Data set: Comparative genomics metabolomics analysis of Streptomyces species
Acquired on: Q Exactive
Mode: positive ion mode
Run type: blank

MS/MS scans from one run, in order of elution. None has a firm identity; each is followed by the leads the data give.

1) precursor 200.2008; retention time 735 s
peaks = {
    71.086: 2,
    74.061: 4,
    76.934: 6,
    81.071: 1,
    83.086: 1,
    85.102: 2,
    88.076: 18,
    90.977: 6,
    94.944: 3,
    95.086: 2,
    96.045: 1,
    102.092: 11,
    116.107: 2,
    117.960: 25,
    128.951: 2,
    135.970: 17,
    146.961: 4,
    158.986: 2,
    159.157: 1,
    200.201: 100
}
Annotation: The ion is C12H26NO+. This scan alone may not settle the call.

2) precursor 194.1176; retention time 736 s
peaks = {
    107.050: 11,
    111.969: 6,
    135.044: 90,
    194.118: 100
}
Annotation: Fragment formulas: 135.044 C8H7O2+, 107.050 C7H7O+. [M]+ of C11H16NO2; a weak lead is (4-carboxyphenyl)methyl-trimethylazanium, C[N+](C)(C)Cc1ccc(C(=O)O)cc1 or something close to it. (p = 0.52).
Possible structures for C11H16NO2 [M]+ (probability): (4-carboxyphenyl)methyl-trimethylazanium, C[N+](C)(C)Cc1ccc(C(=O)O)cc1, p=0.49 | (3-carboxyphenyl)methyl-trimethylazanium, C[N+](C)(C)Cc1cccc(C(=O)O)c1, p=0.06 | other, p=0.45

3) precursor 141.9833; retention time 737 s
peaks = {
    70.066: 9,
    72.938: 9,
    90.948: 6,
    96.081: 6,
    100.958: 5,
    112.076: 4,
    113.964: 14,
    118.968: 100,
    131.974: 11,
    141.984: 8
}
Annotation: Probably not a sample metabolite as such: chromium adduct ion, CrC2H6N2O2+. (p = 0.60)

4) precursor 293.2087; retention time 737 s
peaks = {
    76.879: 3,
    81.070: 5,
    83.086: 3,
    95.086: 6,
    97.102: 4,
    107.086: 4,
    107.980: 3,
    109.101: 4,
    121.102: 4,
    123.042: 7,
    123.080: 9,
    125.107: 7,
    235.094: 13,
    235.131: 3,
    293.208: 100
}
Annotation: Fragments with one fitting formula: 109.101 C8H13+, 97.102 C7H13+, 95.086 C7H11+, 83.086 C6H11+, 81.070 C6H9+.

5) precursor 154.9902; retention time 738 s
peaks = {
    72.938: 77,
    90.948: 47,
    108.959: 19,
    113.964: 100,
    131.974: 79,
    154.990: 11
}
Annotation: Reads as inorganic or metal-containing ion. (p = 0.80)

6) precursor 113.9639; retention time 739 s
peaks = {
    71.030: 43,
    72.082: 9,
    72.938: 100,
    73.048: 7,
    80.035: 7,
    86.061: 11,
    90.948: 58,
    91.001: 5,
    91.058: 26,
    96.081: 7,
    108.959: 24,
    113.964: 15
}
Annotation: Probably not a sample metabolite as such: iron adduct ion, FeC2H4NO+. (p = 0.97)

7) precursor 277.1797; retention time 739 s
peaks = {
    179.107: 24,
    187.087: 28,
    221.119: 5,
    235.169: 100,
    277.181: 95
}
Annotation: C17H25O3+; most likely C17H24O3 as [M+H]+. No structure assigned. (p = 0.71).
Possible structures for C17H24O3 [M+H]+ (probability): (3,6-ditert-butyl-2-formylphenyl) acetate, CC(=O)Oc1c(C(C)(C)C)ccc(C(C)(C)C)c1C=O, p=0.09 | (2,6-ditert-butyl-4-formylphenyl) acetate, CC(=O)Oc1c(C(C)(C)C)cc(C=O)cc1C(C)(C)C, p=0.04 | CC(=O)OC=C1C=C(C(C)(C)C)C(=O)C(C(C)(C)C)=C1, p=0.03 | other, p=0.84

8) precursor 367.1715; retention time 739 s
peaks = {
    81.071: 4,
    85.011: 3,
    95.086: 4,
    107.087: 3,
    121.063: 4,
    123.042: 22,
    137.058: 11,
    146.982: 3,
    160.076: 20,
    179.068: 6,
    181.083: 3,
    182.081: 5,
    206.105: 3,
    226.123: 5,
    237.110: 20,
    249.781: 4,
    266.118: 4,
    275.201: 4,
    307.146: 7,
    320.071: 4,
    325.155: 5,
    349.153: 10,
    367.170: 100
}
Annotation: Fragments with one fitting formula: 95.086 C7H11+, 81.071 C6H9+.

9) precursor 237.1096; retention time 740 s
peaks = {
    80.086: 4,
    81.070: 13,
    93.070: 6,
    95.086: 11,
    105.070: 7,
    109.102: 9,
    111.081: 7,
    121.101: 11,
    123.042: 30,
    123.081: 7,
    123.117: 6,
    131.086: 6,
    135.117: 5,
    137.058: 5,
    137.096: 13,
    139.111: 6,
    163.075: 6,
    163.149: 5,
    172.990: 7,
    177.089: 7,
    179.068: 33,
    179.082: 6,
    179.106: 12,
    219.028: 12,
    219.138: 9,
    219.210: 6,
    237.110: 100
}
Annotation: Best ion formula, uncertain: C11H18NaO4+. (p = 0.81).
Possible structures for C11H18O4 [M+Na]+ (probability): diethyl 2-[(E)-but-2-en-2-yl]propanedioate, CC=C(C)C(C(=O)OCC)C(=O)OCC, p=0.14 | CC=C(C)C(=O)OC(C)CC(=O)OCC (in silico), p=0.03 | other, p=0.83

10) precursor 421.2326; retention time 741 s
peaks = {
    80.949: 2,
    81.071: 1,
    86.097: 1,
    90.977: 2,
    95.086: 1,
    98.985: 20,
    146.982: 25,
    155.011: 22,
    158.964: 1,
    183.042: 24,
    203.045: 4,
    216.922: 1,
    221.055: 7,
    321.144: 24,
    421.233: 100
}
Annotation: Likely Tri(butoxyethyl)phosphate, CCCCOCCOP(=O)(OCCOCCCC)OCCOCCCC (C18H39O7P, [M+Na]+). Class: Organic phosphoric acids and derivatives. (p = 0.84).
Possible structures for C18H39O7P [M+Na]+ (probability): Tri(butoxyethyl)phosphate, CCCCOCCOP(=O)(OCCOCCCC)OCCOCCCC, p=0.84 | tris[2-(2-methylpropoxy)ethyl] phosphate, CC(C)COCCOP(=O)(OCCOCC(C)C)OCCOCC(C)C, p=0.03 | other, p=0.13

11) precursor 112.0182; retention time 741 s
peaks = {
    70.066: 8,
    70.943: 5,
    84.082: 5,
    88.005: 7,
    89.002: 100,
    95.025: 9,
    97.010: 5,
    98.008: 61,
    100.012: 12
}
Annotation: Unassigned.

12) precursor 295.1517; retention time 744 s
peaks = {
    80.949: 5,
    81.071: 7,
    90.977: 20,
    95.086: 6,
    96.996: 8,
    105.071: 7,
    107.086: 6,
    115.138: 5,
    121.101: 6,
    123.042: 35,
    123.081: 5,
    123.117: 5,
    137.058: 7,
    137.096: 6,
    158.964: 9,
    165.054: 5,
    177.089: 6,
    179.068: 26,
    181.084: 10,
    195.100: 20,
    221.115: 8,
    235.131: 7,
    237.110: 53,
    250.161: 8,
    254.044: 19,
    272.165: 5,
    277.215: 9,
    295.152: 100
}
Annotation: C14H24NaO5+; most likely C14H24O5 as [M+Na]+. No structure assigned. This scan alone may not settle the call. (p = 0.71)

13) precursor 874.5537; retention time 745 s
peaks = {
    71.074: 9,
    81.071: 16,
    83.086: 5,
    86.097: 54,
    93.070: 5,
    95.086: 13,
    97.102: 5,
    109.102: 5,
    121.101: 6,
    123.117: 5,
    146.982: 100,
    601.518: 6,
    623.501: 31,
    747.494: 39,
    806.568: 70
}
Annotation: Fragments with one fitting formula: 121.101 C9H13+, 109.102 C8H13+, 95.086 C7H11+, 86.097 C5H12N+, 81.071 C6H9+.

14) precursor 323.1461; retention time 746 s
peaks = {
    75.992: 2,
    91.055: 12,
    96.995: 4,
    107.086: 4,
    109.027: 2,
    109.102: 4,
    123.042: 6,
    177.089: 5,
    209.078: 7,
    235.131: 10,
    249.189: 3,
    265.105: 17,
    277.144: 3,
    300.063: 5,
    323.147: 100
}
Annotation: Best ion formula, uncertain: C15H24NaO6+. (p = 0.70)

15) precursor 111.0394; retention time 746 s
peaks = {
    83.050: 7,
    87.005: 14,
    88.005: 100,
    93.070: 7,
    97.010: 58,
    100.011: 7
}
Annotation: Unassigned.
